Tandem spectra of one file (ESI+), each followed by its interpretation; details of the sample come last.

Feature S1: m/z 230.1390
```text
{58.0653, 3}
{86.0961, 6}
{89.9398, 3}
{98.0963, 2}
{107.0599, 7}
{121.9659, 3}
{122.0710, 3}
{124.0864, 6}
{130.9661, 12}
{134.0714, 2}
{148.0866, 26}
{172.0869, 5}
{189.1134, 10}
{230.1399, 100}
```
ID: Ion formula probably C12H16N5+. Confidence 0.75. Eluted at 5.4 min.
Assigned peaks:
  230.1399 precursor
  189.1134 C10H13N4+
  172.0869 C10H10N3+
  148.0866 C8H10N3+
  134.0714 C7H8N3+
  124.0864 C6H10N3+
  122.0710 C6H8N3+
  107.0599 C6H7N2+
  98.0963 C6H12N+
  86.0961 C5H12N+
  58.0653 C3H8N+

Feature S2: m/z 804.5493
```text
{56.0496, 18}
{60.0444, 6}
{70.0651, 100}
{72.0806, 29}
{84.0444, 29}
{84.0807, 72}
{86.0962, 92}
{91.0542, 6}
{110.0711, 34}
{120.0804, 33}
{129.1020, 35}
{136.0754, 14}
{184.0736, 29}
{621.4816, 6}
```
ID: Ion formula probably C44H80NNaO8P+. A better scan would help confirm this. Confidence 0.79. Eluted at 5.8 min.
Assigned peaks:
  136.0754 C8H10NO+
  120.0804 C8H10N+
  91.0542 C7H7+
  86.0962 C5H12N+
  84.0807 C5H10N+
  84.0444 C4H6NO+
  72.0806 C4H10N+
  70.0651 C4H8N+
  60.0444 C2H6NO+
  56.0496 C3H6N+

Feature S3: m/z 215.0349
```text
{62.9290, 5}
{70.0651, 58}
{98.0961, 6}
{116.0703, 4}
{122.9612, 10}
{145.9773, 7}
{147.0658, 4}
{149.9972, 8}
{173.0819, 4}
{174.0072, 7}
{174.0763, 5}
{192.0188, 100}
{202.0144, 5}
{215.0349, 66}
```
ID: Probably not a sample metabolite as such: iron adduct ion, FeC6H13N3O2+. Confidence 0.89. Eluted at 5.5 min.

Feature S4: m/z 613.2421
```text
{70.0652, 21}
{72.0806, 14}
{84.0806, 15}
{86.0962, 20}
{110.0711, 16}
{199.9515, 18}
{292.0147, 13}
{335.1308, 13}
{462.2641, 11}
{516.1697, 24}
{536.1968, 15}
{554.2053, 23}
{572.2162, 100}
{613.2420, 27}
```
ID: By mass alone: 110.0711 C5H8N3+, 86.0962 C5H12N+, 84.0806 C5H10N+, 72.0806 C4H10N+, 70.0652 C4H8N+. Commonly read as 110.0711 (histidine immonium), 86.0962 (leucine or isoleucine immonium), 70.0652 (proline immonium), though other structures fit. Formula candidates: C27H42N4O8PS+ (score 0.09, explains 96%). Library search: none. Eluted at 5.7 min.

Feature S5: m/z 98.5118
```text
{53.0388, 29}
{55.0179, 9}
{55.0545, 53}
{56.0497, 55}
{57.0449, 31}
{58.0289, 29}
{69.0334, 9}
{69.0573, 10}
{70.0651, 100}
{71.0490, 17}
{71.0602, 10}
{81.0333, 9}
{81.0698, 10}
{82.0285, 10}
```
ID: No formula scored well. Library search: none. Eluted at 5.7 min.

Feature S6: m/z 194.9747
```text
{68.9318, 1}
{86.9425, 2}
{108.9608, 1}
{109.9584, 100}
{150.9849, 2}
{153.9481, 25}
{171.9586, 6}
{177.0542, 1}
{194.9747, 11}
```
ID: Likely inorganic or metal-containing ion. Confidence 0.80. Eluted at 5.7 min.

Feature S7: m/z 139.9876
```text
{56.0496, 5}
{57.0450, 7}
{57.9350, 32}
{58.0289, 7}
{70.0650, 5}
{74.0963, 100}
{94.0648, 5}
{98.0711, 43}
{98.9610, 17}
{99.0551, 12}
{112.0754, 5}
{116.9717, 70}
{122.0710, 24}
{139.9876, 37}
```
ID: Likely inorganic or metal-containing ion. A better scan would help confirm this. Confidence 0.78. Eluted at 5.6 min.

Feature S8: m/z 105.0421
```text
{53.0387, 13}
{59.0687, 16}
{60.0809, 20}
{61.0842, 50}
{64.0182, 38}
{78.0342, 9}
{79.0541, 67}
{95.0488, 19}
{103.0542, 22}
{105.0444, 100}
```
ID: The ion is C4H6N2Na+. Another ion of the same compound would help confirm this. Eluted at 5.5 min.

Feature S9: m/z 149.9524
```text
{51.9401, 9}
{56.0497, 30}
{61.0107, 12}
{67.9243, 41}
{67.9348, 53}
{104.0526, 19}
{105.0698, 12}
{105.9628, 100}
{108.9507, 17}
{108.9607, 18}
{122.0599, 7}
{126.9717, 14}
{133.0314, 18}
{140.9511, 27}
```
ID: Likely inorganic or metal-containing ion. A better scan would help confirm this. Confidence 0.78. Eluted at 5.7 min.

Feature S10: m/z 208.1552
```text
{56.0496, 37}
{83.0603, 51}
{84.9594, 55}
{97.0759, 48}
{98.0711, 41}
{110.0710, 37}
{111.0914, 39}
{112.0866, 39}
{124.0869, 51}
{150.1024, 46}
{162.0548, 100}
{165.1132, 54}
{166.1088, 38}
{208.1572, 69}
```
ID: Losses from the precursor: C3H6 to 166.1088. By mass alone: 165.1132 C8H13N4+, 150.1024 C8H12N3+, 124.0869 C6H10N3+, 112.0866 C5H10N3+, 111.0914 C6H11N2+, 110.0710 C5H8N3+, 98.0711 C4H8N3+, 97.0759 C5H9N2+, 83.0603 C4H7N2+. Commonly read as 110.0710 (histidine immonium), though other structures fit. No formula scored well. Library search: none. Eluted at 5.5 min.

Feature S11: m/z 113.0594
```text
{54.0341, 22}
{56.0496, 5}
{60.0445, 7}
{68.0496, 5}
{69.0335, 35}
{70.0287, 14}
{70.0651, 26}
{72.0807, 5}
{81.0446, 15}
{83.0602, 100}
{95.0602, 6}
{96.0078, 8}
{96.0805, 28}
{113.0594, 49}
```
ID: By mass alone: 83.0602 C4H7N2+, 81.0446 C4H5N2+, 70.0287 C3H4NO+, 69.0335 C4H5O+, 68.0496 C4H6N+, 56.0496 C3H6N+, 54.0341 C3H4N+. No formula scored well. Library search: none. Eluted at 5.5 min.

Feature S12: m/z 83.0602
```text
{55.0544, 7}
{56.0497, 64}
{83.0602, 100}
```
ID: Ion C4H7N2+, likely [M+H]+ of C4H6N2; structure open. A better scan would help confirm this. Confidence 0.92. Eluted at 5.7 min.
Assigned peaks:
  83.0602 precursor
  56.0497 C3H6N+
Chance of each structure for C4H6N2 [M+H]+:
  Fomepizole, Cc1cn[nH]c1 (0.32)
  4-methylimidazole, Cc1cnc[nH]1 (0.07)
  2-Methylimidazole, Cc1ncc[nH]1 (0.06)
  something else (0.55)

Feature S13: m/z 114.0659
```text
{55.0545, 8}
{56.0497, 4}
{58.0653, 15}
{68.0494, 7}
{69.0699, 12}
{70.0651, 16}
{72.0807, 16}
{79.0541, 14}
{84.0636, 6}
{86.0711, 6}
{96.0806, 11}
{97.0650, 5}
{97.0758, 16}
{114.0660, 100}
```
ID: The ion is C4H8N3O+. Eluted at 5.4 min.

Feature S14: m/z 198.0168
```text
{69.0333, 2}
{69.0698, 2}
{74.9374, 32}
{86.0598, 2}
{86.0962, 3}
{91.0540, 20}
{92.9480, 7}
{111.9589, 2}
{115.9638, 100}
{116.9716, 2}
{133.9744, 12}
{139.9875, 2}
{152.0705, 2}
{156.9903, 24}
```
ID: Likely inorganic or metal-containing ion. Confidence 0.80. Eluted at 5.7 min.

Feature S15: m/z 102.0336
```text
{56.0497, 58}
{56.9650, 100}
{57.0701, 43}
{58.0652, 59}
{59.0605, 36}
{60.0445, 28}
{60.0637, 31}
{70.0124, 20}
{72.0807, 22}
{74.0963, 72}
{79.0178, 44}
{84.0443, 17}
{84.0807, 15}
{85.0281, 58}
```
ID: No formula scored well. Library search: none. Eluted at 5.6 min.

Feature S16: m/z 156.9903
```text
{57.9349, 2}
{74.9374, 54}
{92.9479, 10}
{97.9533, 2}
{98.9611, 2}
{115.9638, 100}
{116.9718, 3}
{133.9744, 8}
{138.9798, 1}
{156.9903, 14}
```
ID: Likely inorganic or metal-containing ion. Confidence 0.80. Eluted at 5.6 min.

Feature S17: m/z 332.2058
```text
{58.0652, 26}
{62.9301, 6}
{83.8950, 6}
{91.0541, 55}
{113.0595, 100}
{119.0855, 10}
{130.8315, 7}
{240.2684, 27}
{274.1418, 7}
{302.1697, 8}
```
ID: Ion formula probably C16H30NO6+. A better scan would help confirm this. Confidence 0.65. Eluted at 5.5 min.
Assigned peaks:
  119.0855 C9H11+
  113.0595 C6H9O2+
  91.0541 C7H7+
  58.0652 C3H8N+

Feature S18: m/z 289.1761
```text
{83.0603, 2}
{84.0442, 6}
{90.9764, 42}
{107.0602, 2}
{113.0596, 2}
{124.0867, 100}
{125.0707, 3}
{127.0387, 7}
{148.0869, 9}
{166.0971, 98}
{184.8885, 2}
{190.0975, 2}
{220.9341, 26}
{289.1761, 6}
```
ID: By mass alone: 166.0971 C8H12N3O+, 148.0869 C8H10N3+, 127.0387 C6H7O3+, 124.0867 C6H10N3+, 84.0442 C4H6NO+. No formula scored well. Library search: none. Eluted at 5.6 min.

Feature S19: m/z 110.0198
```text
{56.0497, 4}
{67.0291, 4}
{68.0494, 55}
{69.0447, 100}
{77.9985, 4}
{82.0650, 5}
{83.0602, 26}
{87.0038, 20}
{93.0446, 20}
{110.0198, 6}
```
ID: No formula scored well. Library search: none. Eluted at 5.5 min.

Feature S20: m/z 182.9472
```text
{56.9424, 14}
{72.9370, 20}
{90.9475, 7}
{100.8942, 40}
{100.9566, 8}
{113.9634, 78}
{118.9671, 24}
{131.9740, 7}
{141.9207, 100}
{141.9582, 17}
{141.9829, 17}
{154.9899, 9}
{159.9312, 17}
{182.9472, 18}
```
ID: Likely inorganic or metal-containing ion. Confidence 0.80. Eluted at 5.7 min.

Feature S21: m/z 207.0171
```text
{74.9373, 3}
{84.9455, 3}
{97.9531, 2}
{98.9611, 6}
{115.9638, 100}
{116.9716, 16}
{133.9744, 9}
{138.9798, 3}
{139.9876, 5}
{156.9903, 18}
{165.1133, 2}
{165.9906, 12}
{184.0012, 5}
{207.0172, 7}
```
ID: Likely inorganic or metal-containing ion. Confidence 0.80. Eluted at 5.6 min.

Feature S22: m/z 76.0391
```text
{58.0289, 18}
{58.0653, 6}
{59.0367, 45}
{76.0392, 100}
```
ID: Ion C2H6NO2+, likely [M+H]+ of C2H5NO2; structure open. Confidence 0.99. Eluted at 5.5 min.
Assigned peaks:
  76.0392 precursor
  58.0289 C2H4NO+
Chance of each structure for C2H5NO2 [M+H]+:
  aci-nitroethane, CC=[N+]([O-])O (0.22)
  Acetohydroxamic acid, CC(=O)NO (0.11)
  N-hydroxy-N-methylformamide, CN(O)C=O (0.04)
  N-methoxymethanimine oxide, C=[N+]([O-])OC (0.03)
  something else (0.60)

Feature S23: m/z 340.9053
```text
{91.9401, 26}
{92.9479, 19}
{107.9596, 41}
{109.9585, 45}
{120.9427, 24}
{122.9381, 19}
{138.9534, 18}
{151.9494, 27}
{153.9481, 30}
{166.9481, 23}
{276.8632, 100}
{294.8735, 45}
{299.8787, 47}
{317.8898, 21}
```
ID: Likely inorganic or metal-containing ion. Confidence 0.80. Eluted at 5.7 min.

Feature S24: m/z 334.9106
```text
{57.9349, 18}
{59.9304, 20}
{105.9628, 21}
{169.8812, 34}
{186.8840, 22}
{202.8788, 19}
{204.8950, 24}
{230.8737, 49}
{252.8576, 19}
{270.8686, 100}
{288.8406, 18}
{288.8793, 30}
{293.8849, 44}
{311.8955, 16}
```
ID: Likely inorganic or metal-containing ion. Confidence 0.80. Eluted at 5.7 min.

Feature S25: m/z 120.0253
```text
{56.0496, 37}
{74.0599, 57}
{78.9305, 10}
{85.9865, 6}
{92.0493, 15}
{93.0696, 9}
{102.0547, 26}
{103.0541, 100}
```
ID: No formula scored well. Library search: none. Eluted at 5.7 min.

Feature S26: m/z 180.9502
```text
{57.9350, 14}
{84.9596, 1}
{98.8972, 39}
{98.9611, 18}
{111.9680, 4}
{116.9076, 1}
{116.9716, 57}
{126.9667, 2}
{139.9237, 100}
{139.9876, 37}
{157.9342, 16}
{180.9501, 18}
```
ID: Likely inorganic or metal-containing ion. Confidence 0.80. Eluted at 5.7 min.

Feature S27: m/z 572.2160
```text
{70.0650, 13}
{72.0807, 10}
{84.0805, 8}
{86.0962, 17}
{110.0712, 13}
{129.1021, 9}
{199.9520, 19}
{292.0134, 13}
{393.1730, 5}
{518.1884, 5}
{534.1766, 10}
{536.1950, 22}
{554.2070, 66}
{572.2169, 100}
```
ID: Losses from the precursor: H2O to 554.2070, 2 H2O to 536.1950. By mass alone: 129.1021 C6H13N2O+, 110.0712 C5H8N3+, 86.0962 C5H12N+, 84.0805 C5H10N+, 72.0807 C4H10N+, 70.0650 C4H8N+. Commonly read as 110.0712 (histidine immonium), 86.0962 (leucine or isoleucine immonium), 70.0650 (proline immonium), though other structures fit. Formula candidates: C27H34N5O7S+ (score 0.17, explains 85%). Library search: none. Eluted at 5.7 min.

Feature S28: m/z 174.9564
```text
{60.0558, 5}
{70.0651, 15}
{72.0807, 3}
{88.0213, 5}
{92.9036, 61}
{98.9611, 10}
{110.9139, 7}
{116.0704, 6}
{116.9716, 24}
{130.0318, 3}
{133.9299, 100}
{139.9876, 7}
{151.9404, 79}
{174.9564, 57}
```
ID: Likely inorganic or metal-containing ion. A better scan would help confirm this. Confidence 0.78. Eluted at 5.6 min.

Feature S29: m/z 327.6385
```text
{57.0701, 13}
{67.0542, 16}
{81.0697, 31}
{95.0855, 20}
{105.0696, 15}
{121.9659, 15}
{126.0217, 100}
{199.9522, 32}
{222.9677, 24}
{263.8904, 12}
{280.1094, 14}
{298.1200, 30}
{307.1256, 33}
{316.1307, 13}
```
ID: By mass alone: 105.0696 C8H9+, 95.0855 C7H11+, 81.0697 C6H9+, 67.0542 C5H7+, 57.0701 C4H9+. No formula scored well. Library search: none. Eluted at 5.6 min.

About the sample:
Species: Mus musculus
Mass spectrometer: Q Exactive
This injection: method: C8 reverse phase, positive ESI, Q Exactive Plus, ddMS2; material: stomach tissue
Dataset: Mice GIMap Stomach Positive
